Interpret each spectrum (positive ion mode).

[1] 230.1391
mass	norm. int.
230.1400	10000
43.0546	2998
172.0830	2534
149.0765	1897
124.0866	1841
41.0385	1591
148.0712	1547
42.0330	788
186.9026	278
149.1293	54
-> Small ions: 43.0546 C3H7+, 42.0330 C2H4N+, 41.0385 C3H5+. Formula: undetermined. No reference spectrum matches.

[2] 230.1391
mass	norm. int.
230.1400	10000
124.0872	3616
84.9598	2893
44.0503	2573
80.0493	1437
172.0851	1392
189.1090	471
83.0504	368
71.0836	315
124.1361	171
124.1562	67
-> Small ions: 80.0493 C5H6N+, 44.0503 C2H6N+. Formula: undetermined. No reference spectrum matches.

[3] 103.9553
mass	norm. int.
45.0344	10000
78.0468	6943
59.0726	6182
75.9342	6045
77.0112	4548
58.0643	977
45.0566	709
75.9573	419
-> Formula: undetermined. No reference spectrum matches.

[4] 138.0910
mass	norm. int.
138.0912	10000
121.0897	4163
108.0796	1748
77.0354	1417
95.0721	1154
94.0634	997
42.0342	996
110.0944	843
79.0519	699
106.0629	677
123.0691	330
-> Composition C8H12NO+; not identified further. A better scan would help confirm this.

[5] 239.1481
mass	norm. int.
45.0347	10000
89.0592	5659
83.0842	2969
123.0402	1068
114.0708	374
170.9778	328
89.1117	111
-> Composition C10H23O6+; not identified further. A better scan would help confirm this.

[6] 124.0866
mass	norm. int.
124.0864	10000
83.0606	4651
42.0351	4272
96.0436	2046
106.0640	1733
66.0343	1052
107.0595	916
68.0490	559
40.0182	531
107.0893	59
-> Composition C6H10N3+; not identified further.

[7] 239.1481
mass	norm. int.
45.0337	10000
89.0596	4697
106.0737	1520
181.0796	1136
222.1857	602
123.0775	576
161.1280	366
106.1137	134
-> Small ions: 89.0596 C4H9O2+, 45.0337 C2H5O+. Candidate ion formulas, none certain: C10H23O6+ (53% of fragment height). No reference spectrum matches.

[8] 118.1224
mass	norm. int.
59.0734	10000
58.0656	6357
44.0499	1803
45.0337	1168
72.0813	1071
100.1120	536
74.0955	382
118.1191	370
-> [M+H]+ of C6H15NO, probably N,N-Diethylethanolamine, CCN(CC)CCO. Confidence 0.80.
Peak assignments: m/z 44.0499 C2H6N+ (C4H10O lost); m/z 45.0337 C2H5O+ (C4H11N lost); m/z 58.0656 C3H8N+ (C3H8O lost); m/z 72.0813 C4H10N+ (C2H6O lost); m/z 100.1120 C6H14N+ (H2O lost)
Ranked candidates for C6H15NO [M+H]+: N,N-Diethylethanolamine, CCN(CC)CCO, p=0.80; something else, p=0.20

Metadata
Sample origin: Homo sapiens
MS platform: 6545 Q-TOF LC/MS
Study: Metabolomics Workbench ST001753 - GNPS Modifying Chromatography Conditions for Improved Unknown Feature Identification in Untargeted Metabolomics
